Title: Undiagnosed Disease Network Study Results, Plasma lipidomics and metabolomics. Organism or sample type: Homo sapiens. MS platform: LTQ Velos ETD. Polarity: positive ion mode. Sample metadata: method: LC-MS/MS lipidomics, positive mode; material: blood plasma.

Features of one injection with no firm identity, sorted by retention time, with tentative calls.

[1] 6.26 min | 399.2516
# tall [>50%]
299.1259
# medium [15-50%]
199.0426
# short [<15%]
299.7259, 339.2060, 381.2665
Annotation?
[M+H]+ of C18H39O7P, probably Tri(butoxyethyl)phosphate, CCCCOCCOP(=O)(OCCOCCCC)OCCOCCCC. Likely class: Organic phosphoric acids and derivatives. This scan alone may not settle the call.
Structure candidates for C18H39O7P [M+H]+, most likely first: 0.85 Tri(butoxyethyl)phosphate, CCCCOCCOP(=O)(OCCOCCCC)OCCOCCCC | 0.15 other

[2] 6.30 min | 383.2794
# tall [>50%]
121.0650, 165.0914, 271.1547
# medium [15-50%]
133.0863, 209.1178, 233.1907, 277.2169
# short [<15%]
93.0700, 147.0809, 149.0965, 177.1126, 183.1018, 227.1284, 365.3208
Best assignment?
[M+H]+ of C22H38O5, probably Triton X-45(n=4), CC(C)(C)CC(C)(C)c1ccc(OCCOCCOCCOCCO)cc1. Likely class: Benzene and substituted derivatives.
Structure candidates for C22H38O5 [M+H]+, most likely first: 0.75 Triton X-45(n=4), CC(C)(C)CC(C)(C)c1ccc(OCCOCCOCCOCCO)cc1 | 0.25 other

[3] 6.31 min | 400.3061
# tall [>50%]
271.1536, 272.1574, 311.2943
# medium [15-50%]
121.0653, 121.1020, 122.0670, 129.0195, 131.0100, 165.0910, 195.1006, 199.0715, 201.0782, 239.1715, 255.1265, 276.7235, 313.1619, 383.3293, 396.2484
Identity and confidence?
Fragments: 311.2943 C20H39O2+, 271.1536 C14H23O5+, 165.0910 C10H13O2+, 121.0653 C8H9O+. Ion formula probably C22H42NO5+.

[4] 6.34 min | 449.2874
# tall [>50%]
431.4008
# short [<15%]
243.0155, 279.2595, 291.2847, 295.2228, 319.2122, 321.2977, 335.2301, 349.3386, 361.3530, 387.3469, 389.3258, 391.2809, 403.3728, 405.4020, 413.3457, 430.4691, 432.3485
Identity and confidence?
Composition C24H42NaO6+; not identified further. Another ion of the same compound would help confirm this.

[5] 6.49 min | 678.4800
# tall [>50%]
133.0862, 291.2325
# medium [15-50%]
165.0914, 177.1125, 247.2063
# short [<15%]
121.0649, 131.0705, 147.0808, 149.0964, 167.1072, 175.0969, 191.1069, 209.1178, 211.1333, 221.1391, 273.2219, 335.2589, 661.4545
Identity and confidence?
Peaks explained: 291.2325 C19H31O2+, 247.2063 C17H27O+, 177.1125 C8H17O4+, 133.0862 C6H13O3+. Tentatively CCCCCCCCCc1ccc(OCCOCCOCCOCCOCCOCCOCCOCCOCCOCCO)cc1 or a related isomer (C35H64O11, [M+NH4]+). Likely class: Phenol ethers.
Structure candidates for C35H64O11 [M+NH4]+, most likely first: 0.34 CCCCCCCCCc1ccc(OCCOCCOCCOCCOCCOCCOCCOCCOCCOCCO)cc1 | 0.06 CC(C)CC(C)CC(C)c1ccc(OCCOCCOCCOCCOCCOCCOCCOCCOCCOCCO)cc1 | 0.06 CCC(C)CCC(CC)c1ccc(OCCOCCOCCOCCOCCOCCOCCOCCOCCOCCO)cc1 | 0.04 CCCCCCC(C)(C)c1ccc(OCCOCCOCCOCCOCCOCCOCCOCCOCCOCCO)cc1 | 0.03 CC(C)CCCCCCc1ccc(OCCOCCOCCOCCOCCOCCOCCOCCOCCOCCO)cc1 | 0.47 other

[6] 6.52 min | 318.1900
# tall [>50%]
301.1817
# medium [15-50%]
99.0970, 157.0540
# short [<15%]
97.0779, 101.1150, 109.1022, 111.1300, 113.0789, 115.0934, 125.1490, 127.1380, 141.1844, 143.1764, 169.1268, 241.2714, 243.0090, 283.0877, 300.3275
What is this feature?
Ion formula probably C15H28NO6+. This scan alone may not settle the call.

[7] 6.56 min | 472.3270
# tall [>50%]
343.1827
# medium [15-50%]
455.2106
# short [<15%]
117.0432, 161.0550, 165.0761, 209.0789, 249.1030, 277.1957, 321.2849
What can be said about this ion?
Composition C25H46NO7+; not identified further. This scan alone may not settle the call. Much of the strong signal is not assigned to this ion.

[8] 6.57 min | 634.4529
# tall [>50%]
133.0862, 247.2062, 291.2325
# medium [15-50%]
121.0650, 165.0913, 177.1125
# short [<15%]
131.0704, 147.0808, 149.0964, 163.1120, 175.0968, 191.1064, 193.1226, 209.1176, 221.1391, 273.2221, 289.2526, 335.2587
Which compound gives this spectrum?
Tentatively Nonoxynol-9, CCCCCCCCCc1ccc(OCCOCCOCCOCCOCCOCCOCCOCCOCCO)cc1 (C33H60O10, [M+NH4]+). Likely class: Phenol ethers.
Structure candidates for C33H60O10 [M+NH4]+, most likely first: 0.52 Nonoxynol-9, CCCCCCCCCc1ccc(OCCOCCOCCOCCOCCOCCOCCOCCOCCO)cc1 | 0.07 CCC(C)CCC(CC)c1ccc(OCCOCCOCCOCCOCCOCCOCCOCCOCCO)cc1 | 0.06 CCC(C)CC(C)(CC)c1ccc(OCCOCCOCCOCCOCCOCCOCCOCCOCCO)cc1 | 0.05 CCCCCCC(C)(C)c1ccc(OCCOCCOCCOCCOCCOCCOCCOCCOCCO)cc1 | 0.30 other

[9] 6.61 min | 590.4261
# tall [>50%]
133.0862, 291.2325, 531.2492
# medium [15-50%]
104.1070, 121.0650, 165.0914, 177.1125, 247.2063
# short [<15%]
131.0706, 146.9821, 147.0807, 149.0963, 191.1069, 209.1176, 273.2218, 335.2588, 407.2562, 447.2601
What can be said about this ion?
Main product ions: 291.2325 C19H31O2+, 247.2063 C17H27O+, 209.1176 C12H17O3+, 165.0914 C10H13O2+, 147.0807 C10H11O+, 121.0650 C8H9O+. Composition C31H60NO9+; not identified further. Likely class: Phenol ethers.

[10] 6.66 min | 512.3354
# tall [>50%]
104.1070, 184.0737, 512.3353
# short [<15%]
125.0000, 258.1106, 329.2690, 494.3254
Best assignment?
Fragments: 494.3254 C24H49NO7P+, 184.0737 C5H15NO4P+, 104.1070 C5H14NO+. A weak lead: LPC 16:0;O, C24H50NO8P, [M+H]+.

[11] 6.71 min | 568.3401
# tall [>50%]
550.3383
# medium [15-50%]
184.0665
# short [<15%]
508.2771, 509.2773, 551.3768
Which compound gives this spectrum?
Composition C30H51NO7P+; not identified further. This scan alone may not settle the call. Much of the strong signal is not assigned to this ion.

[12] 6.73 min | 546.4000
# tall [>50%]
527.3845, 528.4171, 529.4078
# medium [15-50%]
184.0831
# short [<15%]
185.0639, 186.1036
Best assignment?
Composition C29H56NO8+; not identified further. This scan alone may not settle the call. Much of the strong signal is not assigned to this ion.

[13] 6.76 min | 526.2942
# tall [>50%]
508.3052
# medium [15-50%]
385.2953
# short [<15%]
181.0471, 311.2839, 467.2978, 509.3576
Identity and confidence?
Ion formula probably C30H36N7O2+. This scan alone may not settle the call.

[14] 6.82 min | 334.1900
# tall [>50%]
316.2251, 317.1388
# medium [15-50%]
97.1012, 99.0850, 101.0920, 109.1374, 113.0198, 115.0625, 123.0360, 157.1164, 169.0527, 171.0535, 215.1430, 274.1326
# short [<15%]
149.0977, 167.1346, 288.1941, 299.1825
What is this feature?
By mass alone: 97.1012 C7H13+.

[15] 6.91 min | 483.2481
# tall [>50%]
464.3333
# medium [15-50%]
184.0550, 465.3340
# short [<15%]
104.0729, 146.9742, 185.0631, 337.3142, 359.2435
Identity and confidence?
Ion formula probably C23H41NaO7P+. Another ion of the same compound would help confirm this.

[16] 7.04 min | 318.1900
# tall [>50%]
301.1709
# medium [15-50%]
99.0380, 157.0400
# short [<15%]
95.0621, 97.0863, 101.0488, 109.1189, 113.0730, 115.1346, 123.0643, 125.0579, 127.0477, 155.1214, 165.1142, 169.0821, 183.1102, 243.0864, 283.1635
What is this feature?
Ion formula probably C15H28NO6+. This scan alone may not settle the call. Much of the strong signal is not assigned to this ion.

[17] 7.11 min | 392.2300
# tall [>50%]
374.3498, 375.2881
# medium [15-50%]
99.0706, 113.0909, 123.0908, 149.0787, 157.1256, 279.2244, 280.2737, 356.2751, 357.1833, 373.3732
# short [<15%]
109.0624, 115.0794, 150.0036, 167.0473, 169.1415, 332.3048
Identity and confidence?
Ion formula probably C18H34NO8+. This scan alone may not settle the call.

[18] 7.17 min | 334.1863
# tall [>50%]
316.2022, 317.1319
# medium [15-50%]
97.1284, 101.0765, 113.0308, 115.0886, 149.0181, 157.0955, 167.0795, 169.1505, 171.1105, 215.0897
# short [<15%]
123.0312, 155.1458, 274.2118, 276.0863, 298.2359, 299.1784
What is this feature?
Ion formula probably C15H28NO7+. This scan alone may not settle the call.

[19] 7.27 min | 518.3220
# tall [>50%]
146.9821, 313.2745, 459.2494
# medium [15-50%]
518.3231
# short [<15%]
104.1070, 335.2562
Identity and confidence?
Fragments: 459.2494 C21H41NaO7P+, 313.2745 C19H37O3+, 146.9821 C2H5NaO4P+. A weak lead: LPC 16:0, C24H50NO7P, [M+Na]+.

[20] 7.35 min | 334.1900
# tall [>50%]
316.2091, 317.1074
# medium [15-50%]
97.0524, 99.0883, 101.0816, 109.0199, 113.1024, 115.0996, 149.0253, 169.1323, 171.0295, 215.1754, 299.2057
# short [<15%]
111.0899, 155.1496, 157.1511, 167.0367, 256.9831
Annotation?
By mass alone: 101.0816 C3H9N4+.

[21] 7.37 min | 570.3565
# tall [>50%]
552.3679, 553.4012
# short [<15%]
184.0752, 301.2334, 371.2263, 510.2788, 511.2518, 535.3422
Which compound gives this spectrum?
Composition C30H53NO7P+; not identified further. This scan alone may not settle the call. Much of the strong signal is not assigned to this ion.

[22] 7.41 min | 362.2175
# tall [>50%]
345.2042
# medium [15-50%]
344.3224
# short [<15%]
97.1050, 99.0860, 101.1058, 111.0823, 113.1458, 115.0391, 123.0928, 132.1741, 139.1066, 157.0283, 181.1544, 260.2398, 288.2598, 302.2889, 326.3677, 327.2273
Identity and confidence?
Composition C17H32NO7+; not identified further. This scan alone may not settle the call.

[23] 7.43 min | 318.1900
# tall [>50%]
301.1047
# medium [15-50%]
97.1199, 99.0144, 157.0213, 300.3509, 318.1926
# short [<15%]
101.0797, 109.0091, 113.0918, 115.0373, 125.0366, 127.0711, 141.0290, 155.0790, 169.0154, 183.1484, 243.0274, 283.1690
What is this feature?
Composition C15H28NO6+; not identified further. This scan alone may not settle the call. Much of the strong signal is not assigned to this ion.

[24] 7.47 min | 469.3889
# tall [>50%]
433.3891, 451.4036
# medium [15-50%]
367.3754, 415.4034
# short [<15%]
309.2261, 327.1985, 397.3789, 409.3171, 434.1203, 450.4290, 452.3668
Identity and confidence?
Ion formula probably C28H53O5+. This scan alone may not settle the call.

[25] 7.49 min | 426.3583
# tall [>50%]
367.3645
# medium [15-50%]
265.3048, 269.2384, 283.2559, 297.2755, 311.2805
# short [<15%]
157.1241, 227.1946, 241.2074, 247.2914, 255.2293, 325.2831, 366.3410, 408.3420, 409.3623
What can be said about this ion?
Ion formula probably C25H48NO4+. This scan alone may not settle the call.
